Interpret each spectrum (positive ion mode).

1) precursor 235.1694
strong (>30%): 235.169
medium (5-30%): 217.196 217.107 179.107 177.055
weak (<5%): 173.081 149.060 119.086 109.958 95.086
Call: C15H23O2+; most likely C15H22O2 as [M+H]+. No structure assigned. It comes off at 295 s.

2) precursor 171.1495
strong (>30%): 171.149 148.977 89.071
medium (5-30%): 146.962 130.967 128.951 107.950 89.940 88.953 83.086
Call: C9H19N2O+; most likely C9H18N2O as [M+H]+. No structure assigned. It comes off at 296 s.

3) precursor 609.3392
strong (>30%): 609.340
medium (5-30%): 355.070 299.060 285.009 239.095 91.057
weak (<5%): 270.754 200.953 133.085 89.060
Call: Reads as siloxane background ion. A better scan would help confirm this. It comes off at 296 s.

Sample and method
Acquired on: Q Exactive
Run type: blank
Data set: ONR RatStudy
